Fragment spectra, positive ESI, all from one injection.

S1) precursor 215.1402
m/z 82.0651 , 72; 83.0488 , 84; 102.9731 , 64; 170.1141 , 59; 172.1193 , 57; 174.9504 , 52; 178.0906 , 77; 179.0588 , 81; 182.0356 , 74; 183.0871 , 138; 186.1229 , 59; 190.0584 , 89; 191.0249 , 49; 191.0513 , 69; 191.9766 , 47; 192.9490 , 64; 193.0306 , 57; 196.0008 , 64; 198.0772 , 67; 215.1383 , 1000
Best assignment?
Ion formula probably C10H19N2O3+. A better scan would help confirm this. Elutes at 0.6 min.

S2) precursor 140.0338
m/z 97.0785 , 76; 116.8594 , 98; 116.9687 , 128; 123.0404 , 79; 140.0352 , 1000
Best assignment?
Ion formula probably C6H6NO3+. Elutes at 0.6 min.

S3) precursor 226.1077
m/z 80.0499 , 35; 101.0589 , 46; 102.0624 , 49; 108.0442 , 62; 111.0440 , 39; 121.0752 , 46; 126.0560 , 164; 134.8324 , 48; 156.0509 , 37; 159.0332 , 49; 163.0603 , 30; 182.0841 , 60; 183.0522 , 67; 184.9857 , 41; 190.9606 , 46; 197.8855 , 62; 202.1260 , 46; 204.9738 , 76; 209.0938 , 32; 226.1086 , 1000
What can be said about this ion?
Ion formula probably C11H16NO4+. A better scan would help confirm this. Elutes at 0.6 min.

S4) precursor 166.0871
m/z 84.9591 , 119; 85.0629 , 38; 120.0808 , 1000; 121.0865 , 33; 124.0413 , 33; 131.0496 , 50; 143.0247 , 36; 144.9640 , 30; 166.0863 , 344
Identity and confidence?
[M+H]+ of C9H11NO2, probably Phenylalanine, NC(Cc1ccccc1)C(=O)O. A better scan would help confirm this. Elutes at 0.7 min.
Peaks: 120.0808 = C8H10N+ phenylalanine immonium; 131.0496 = C9H7O+ loss of H2O + NH3; 166.0863 = C9H12NO2+ (precursor)
Possible structures for C9H11NO2 [M+H]+ (probability): 75% Phenylalanine, NC(Cc1ccccc1)C(=O)O; 25% not listed

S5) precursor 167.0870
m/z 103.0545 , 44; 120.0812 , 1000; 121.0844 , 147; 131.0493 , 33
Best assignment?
Ion formula probably C7H13NNaO2+. What was isolated is the M+1 isotope of that ion. Elutes at 0.9 min.

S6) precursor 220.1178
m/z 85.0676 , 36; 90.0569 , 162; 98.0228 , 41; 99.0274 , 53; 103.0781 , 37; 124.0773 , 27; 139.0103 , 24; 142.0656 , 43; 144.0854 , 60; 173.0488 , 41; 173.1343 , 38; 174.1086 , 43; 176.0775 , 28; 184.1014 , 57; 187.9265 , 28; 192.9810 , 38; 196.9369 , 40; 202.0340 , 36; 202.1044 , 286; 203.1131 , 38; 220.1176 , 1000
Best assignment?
C9H18NO5+; most likely C9H17NO5 as [M+H]+. No structure assigned. Elutes at 1.2 min.

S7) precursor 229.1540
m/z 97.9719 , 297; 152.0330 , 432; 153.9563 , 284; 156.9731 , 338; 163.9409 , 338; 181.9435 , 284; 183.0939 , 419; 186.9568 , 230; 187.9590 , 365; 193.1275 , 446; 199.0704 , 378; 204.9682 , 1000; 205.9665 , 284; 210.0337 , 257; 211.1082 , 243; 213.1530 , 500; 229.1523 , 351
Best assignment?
Ion formula probably C11H21N2O3+. A better scan would help confirm this. Much of the strong signal is not assigned to this ion. Elutes at 1.2 min.

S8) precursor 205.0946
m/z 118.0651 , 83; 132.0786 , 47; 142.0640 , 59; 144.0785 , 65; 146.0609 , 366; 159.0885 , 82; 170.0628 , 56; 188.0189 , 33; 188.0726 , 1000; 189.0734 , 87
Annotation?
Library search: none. No confident formula. Small ions: 142.0640 C10H8N+. Elutes at 1.8 min.

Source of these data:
Organism: Homo sapiens
Mass spectrometer: maXis impact HD
Method: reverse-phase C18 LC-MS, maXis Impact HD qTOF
Extract: 90% ethanol-water
Material: stool (fecal swab)
Data set: American Gut Phase 1 - Metabolomics
Tags: human, stool, fecal, metabolome
Repository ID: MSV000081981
